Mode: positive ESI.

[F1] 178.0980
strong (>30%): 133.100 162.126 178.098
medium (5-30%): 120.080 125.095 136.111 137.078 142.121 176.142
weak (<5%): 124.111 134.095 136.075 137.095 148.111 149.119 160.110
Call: Precursor loses HCl to 142.121. Low-mass fragments fit 142.121 C8H16NO+, 136.075 C8H10NO+, 134.095 C9H12N+, 133.100 C10H13+, 125.095 C8H13O+, 120.080 C8H10N+. Often a marker: 120.080 (phenylalanine immonium); isomers are possible. Observed at 5.9 min.

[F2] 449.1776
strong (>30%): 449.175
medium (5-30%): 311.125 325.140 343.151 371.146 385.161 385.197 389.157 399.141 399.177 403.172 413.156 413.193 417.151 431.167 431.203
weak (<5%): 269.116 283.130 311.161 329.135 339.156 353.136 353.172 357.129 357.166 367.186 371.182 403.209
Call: C23H29O9+; most likely C23H28O9 as [M+H]+. No structure assigned. (p = 0.74). Observed at 5.9 min.
Assigned peaks: 269.116 C17H17O3+; 283.130 C18H19O3+; 311.125 C19H19O4+; 311.161 C20H23O3+; 325.140 C20H21O4+; 329.135 C19H21O5+; 339.156 C21H23O4+; 343.151 C20H23O5+; 353.136 C21H21O5+ loss of C2H8O4; 353.172 C22H25O4+ loss of CH4O5; 357.166 C21H25O5+ loss of C2H4O4; 371.146 C21H23O6+ loss of C2H6O3; 371.182 C22H27O5+ loss of CH2O4; 385.161 C22H25O6+ loss of CH2O2 + H2O; 389.157 C21H25O7+ loss of C2H4O2; 399.141 C22H23O7+ loss of CH6O2; 403.172 C22H27O7+ loss of CH2O2; 413.156 C23H25O7+ loss of 2 H2O; 417.151 C22H25O8+ loss of CH4O; 431.167 C23H27O8+ loss of H2O; 449.175 C23H29O9+ (precursor)

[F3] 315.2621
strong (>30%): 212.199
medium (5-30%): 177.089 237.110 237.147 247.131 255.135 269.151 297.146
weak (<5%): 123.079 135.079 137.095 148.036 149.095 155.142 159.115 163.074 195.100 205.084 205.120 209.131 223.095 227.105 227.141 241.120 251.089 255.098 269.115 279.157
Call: Ion formula probably C17H35N2O3+. (p = 0.66). Observed at 6.3 min.
Assigned peaks: 135.079 C9H11O+; 137.095 C9H13O+; 212.199 C13H26NO+

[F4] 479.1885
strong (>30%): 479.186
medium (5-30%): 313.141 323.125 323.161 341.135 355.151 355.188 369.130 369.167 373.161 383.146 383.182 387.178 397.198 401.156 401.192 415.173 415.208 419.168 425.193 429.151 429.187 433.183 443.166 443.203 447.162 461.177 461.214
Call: C24H31O10+; most likely C24H30O10 as [M+H]+. No structure assigned. (p = 0.70). Observed at 5.9 min.
Assigned peaks: 313.141 C19H21O4+; 323.161 C21H23O3+; 341.135 C20H21O5+; 355.151 C21H23O5+; 355.188 C22H27O4+; 369.130 C21H21O6+; 369.167 C22H25O5+; 373.161 C21H25O6+; 383.146 C22H23O6+ loss of C2H8O4; 383.182 C23H27O5+ loss of CH4O5; 387.178 C22H27O6+ loss of C2H4O4; 401.156 C22H25O7+ loss of C2H6O3; 401.192 C23H29O6+ loss of CH2O4; 415.173 C23H27O7+ loss of CH2O2 + H2O; 419.168 C22H27O8+ loss of C2H4O2; 429.151 C23H25O8+ loss of CH6O2; 433.183 C23H29O8+ loss of CH2O2; 443.166 C24H27O8+ loss of 2 H2O; 447.162 C23H27O9+ loss of CH4O; 461.177 C24H29O9+ loss of H2O; 479.186 C24H31O10+ (precursor)

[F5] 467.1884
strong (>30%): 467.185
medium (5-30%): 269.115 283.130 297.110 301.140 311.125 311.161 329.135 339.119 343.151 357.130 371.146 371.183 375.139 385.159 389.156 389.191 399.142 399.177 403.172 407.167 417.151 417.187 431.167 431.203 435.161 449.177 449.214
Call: C23H31O10+; most likely C23H30O10 as [M+H]+. No structure assigned. (p = 0.84). Observed at 6.3 min.
Assigned peaks: 269.115 C17H17O3+; 283.130 C18H19O3+; 301.140 C18H21O4+; 311.161 C20H23O3+; 329.135 C19H21O5+; 339.119 C20H19O5+; 343.151 C20H23O5+; 357.130 C20H21O6+; 371.146 C21H23O6+ loss of C2H8O4; 371.183 C22H27O5+ loss of CH4O5; 389.156 C21H25O7+ loss of C2H6O3; 399.142 C22H23O7+ loss of CH8O3; 403.172 C22H27O7+ loss of CH2O2 + H2O; 407.167 C21H27O8+ loss of C2H4O2; 417.151 C22H25O8+ loss of CH6O2; 431.167 C23H27O8+ loss of 2 H2O; 435.161 C22H27O9+ loss of CH4O; 449.177 C23H29O9+ loss of H2O; 467.185 C23H31O10+ (precursor)

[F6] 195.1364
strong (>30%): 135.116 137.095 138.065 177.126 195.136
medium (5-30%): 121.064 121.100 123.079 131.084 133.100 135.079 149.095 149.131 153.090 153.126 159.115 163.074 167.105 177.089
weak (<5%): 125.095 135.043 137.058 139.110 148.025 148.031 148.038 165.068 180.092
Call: The ion is C12H19O2+. (p = 1.00). Observed at 6.2 min.
Assigned peaks: 121.064 C8H9O+ loss of C4H10O; 121.100 C9H13+ loss of C3H6O2; 123.079 C8H11O+ loss of C4H8O; 131.084 C10H11+ loss of C2H8O2; 133.100 C10H13+ loss of C2H6O2; 135.079 C9H11O+ loss of C3H8O; 135.116 C10H15+ loss of C2H4O2; 137.095 C9H13O+ loss of C3H6O; 149.095 C10H13O+ loss of C2H6O; 149.131 C11H17+ loss of CH2O2; 153.090 C9H13O2+ loss of C3H6; 153.126 C10H17O+ loss of C2H2O; 159.115 C12H15+ loss of 2 H2O; 167.105 C10H15O2+ loss of C2H4; 177.126 C12H17O+ loss of H2O; 195.136 C12H19O2+ (precursor)

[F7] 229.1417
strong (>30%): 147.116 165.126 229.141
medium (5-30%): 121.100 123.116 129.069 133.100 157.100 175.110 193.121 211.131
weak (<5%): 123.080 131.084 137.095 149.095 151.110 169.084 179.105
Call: A weak lead: FA 12:2;O2, C12H20O4, [M+H]+. (p = 0.64). Observed at 5.9 min.
Assigned peaks: 121.100 C9H13+; 123.116 C9H15+; 129.069 C10H9+; 133.100 C10H13+ loss of C2H8O4; 147.116 C11H15+ loss of CH6O4; 149.095 C10H13O+ loss of C2H8O3; 157.100 C12H13+ loss of H8O4; 165.126 C11H17O+ loss of CH2O2 + H2O; 175.110 C12H15O+ loss of 3 H2O; 193.121 C12H17O2+ loss of 2 H2O; 211.131 C12H19O3+ loss of H2O; 229.141 C12H21O4+ (precursor)

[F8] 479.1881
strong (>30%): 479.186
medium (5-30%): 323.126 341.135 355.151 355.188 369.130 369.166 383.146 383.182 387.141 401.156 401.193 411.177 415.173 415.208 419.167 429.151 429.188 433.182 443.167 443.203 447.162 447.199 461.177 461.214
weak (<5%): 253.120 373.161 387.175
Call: The ion is C24H31O10+. (p = 0.91). Observed at 6.4 min.
Assigned peaks: 253.120 C17H17O2+; 341.135 C20H21O5+; 355.151 C21H23O5+; 355.188 C22H27O4+; 369.130 C21H21O6+; 369.166 C22H25O5+; 373.161 C21H25O6+; 383.146 C22H23O6+ loss of C2H8O4; 383.182 C23H27O5+ loss of CH4O5; 387.141 C21H23O7+ loss of C3H8O3; 401.156 C22H25O7+ loss of C2H6O3; 401.193 C23H29O6+ loss of CH2O4; 415.173 C23H27O7+ loss of CH2O2 + H2O; 419.167 C22H27O8+ loss of C2H4O2; 429.151 C23H25O8+ loss of CH6O2; 433.182 C23H29O8+ loss of CH2O2; 443.167 C24H27O8+ loss of 2 H2O; 447.162 C23H27O9+ loss of CH4O; 461.177 C24H29O9+ loss of H2O; 479.186 C24H31O10+ (precursor)

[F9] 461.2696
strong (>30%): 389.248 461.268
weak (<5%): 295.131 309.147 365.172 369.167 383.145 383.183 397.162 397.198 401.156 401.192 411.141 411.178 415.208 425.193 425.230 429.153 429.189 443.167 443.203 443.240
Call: C21H42NaO9+; most likely C21H42O9 as [M+Na]+. No structure assigned. Another ion of the same compound would help confirm this. (p = 0.72). Observed at 6.3 min.
Assigned peaks: 389.248 C18H38NaO7+ loss of C3H4O2; 461.268 C21H42NaO9+ (precursor)

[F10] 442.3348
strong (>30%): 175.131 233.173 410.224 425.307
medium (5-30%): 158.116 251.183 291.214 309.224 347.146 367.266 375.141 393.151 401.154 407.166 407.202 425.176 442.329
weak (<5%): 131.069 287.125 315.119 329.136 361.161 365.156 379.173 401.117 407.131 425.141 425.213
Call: C21H48NO8+; most likely C21H44O8 as [M+NH4]+. No structure assigned. Class: Organooxygen compounds. (p = 0.90). Observed at 6.0 min.
Assigned peaks: 131.069 C6H11O3+; 158.116 C8H16NO2+; 175.131 C9H19O3+; 233.173 C12H25O4+; 251.183 C12H27O5+; 309.224 C15H33O6+; 367.266 C18H39O7+ loss of C3H9NO; 425.307 C21H45O8+ loss of NH3; 442.329 C21H48NO8+ (precursor)

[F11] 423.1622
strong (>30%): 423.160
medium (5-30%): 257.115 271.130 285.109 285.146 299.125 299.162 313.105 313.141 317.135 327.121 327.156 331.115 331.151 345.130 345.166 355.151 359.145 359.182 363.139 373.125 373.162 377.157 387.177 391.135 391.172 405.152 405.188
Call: C21H27O9+; most likely C21H26O9 as [M+H]+. No structure assigned. (p = 0.83). Observed at 6.0 min.
Assigned peaks: 257.115 C16H17O3+; 271.130 C17H19O3+; 285.109 C17H17O4+; 285.146 C18H21O3+; 299.125 C18H19O4+; 299.162 C19H23O3+; 313.105 C18H17O5+; 313.141 C19H21O4+; 317.135 C18H21O5+; 327.156 C20H23O4+ loss of CH4O5; 331.115 C18H19O6+ loss of C3H8O3; 331.151 C19H23O5+ loss of C2H4O4; 345.130 C19H21O6+ loss of C2H6O3; 345.166 C20H25O5+ loss of CH2O4; 359.145 C20H23O6+ loss of CH2O2 + H2O; 373.125 C20H21O7+ loss of CH6O2; 377.157 C20H25O7+ loss of CH2O2; 391.135 C20H23O8+ loss of CH4O; 405.152 C21H25O8+ loss of H2O; 423.160 C21H27O9+ (precursor)

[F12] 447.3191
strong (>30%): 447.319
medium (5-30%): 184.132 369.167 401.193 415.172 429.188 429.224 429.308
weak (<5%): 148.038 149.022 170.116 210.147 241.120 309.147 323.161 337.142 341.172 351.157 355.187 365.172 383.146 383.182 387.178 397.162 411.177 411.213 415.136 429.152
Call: Ion formula probably C26H43N2O4+. Observed at 6.4 min.

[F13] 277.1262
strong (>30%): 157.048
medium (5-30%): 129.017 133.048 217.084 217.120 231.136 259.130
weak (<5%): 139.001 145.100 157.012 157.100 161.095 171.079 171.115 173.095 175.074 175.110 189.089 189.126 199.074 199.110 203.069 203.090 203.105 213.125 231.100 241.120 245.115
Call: [M+H]+ of C12H20O7; best candidate, uncertain: Triethyl citrate, CCOC(=O)CC(O)(CC(=O)OCC)C(=O)OCC. (p = 0.61). Observed at 6.0 min.
Assigned peaks: 129.017 C5H5O4+; 133.048 C5H9O4+; 157.048 C7H9O4+
Possible structures for C12H20O7 [M+H]+ (probability): Triethyl citrate, CCOC(=O)CC(O)(CC(=O)OCC)C(=O)OCC 0.61; other 0.39

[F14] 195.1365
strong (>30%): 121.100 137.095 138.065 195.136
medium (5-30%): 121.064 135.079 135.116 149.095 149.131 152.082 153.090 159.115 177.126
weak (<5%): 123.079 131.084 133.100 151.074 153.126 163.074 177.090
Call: C12H19O2+; most likely C12H18O2 as [M+H]+. No structure assigned. (p = 0.83). Observed at 5.8 min.
Assigned peaks: 121.064 C8H9O+ loss of C4H10O; 121.100 C9H13+ loss of C3H6O2; 135.079 C9H11O+ loss of C3H8O; 135.116 C10H15+ loss of C2H4O2; 137.095 C9H13O+ loss of C3H6O; 149.095 C10H13O+ loss of C2H6O; 149.131 C11H17+ loss of CH2O2; 152.082 C9H12O2+•; 153.090 C9H13O2+ loss of C3H6; 159.115 C12H15+ loss of 2 H2O; 177.126 C12H17O+ loss of H2O; 195.136 C12H19O2+ (precursor)

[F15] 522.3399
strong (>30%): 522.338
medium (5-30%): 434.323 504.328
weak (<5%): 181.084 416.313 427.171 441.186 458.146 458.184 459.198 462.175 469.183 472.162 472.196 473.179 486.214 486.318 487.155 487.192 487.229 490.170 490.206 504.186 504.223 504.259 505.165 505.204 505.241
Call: Precursor loses H2O to 504.328, 2 H2O to 486.318. Ranked ion formulas (unconfirmed): C29H48NO7+ 0.75. The first would be C29H47NO7 as [M+H]+. Assuming C29H48NO7+: peaks explained: 504.328 C29H46NO6+, 486.318 C29H44NO5+, 434.323 C26H44NO4+, 416.313 C26H42NO3+, 181.084 C10H13O3+. Observed at 5.8 min.

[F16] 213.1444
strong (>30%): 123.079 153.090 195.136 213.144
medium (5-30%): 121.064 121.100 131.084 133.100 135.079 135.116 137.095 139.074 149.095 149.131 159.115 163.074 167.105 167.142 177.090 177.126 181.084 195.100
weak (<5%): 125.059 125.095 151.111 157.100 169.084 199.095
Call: Low-mass fragments fit 167.105 C10H15O2+, 153.090 C9H13O2+, 139.074 C8H11O2+, 137.095 C9H13O+. Observed at 6.1 min.

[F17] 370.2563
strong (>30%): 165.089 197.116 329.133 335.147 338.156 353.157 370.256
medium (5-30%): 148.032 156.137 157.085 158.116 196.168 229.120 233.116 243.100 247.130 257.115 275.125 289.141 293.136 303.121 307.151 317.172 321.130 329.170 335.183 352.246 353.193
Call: Precursor loses H2O to 352.246. Low-mass fragments fit 158.116 C8H16NO2+, 157.085 C8H13O3+, 156.137 C9H18NO+. Observed at 6.1 min.

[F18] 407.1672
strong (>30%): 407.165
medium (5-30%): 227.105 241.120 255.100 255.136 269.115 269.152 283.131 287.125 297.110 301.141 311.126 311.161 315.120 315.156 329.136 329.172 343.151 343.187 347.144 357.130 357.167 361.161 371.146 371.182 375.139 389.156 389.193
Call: C21H27O8+; most likely C21H26O8 as [M+H]+. No structure assigned. (p = 0.86). Observed at 6.2 min.
Assigned peaks: 227.105 C15H15O2+; 241.120 C16H17O2+; 255.100 C16H15O3+; 255.136 C17H19O2+; 269.115 C17H17O3+; 269.152 C18H21O2+; 283.131 C18H19O3+; 287.125 C17H19O4+; 297.110 C18H17O4+; 301.141 C18H21O4+; 311.126 C19H19O4+ loss of C2H8O4; 311.161 C20H23O3+ loss of CH4O5; 315.120 C18H19O5+ loss of C3H8O3; 315.156 C19H23O4+ loss of C2H4O4; 329.136 C19H21O5+ loss of C2H6O3; 329.172 C20H25O4+ loss of CH2O4; 343.151 C20H23O5+ loss of CH2O2 + H2O; 357.130 C20H21O6+ loss of CH6O2; 361.161 C20H25O6+ loss of CH2O2; 371.146 C21H23O6+ loss of 2 H2O; 375.139 C20H23O7+ loss of CH4O; 389.156 C21H25O7+ loss of H2O; 407.165 C21H27O8+ (precursor)

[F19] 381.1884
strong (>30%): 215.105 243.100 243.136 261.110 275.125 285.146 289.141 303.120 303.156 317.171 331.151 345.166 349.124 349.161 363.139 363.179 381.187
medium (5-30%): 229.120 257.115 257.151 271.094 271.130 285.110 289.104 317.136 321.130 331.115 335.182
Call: C20H29O7+; most likely C20H28O7 as [M+H]+. No structure assigned. (p = 0.95). Observed at 6.3 min.
Assigned peaks: 215.105 C14H15O2+; 229.120 C15H17O2+; 243.136 C16H19O2+; 257.151 C17H21O2+; 261.110 C15H17O4+; 271.130 C17H19O3+; 275.125 C16H19O4+; 285.110 C17H17O4+ loss of C3H12O3; 285.146 C18H21O3+ loss of C2H8O4; 289.141 C17H21O4+ loss of C3H8O3; 303.120 C17H19O5+ loss of C3H10O2; 303.156 C18H23O4+ loss of C2H6O3; 317.136 C18H21O5+ loss of C2H8O2; 317.171 C19H25O4+ loss of CH2O2 + H2O; 321.130 C17H21O6+ loss of C3H8O; 331.151 C19H23O5+ loss of CH6O2; 335.182 C19H27O5+ loss of CH2O2; 345.166 C20H25O5+ loss of 2 H2O; 349.161 C19H25O6+ loss of CH4O; 381.187 C20H29O7+ (precursor)

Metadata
Mass spectrometer: Orbitrap Fusion
Preparation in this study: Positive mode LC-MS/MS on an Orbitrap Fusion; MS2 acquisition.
Method: positive mode, MS2, Orbitrap Fusion
Title: DOM Interlab-LCMS 2021 - lab20
Accession: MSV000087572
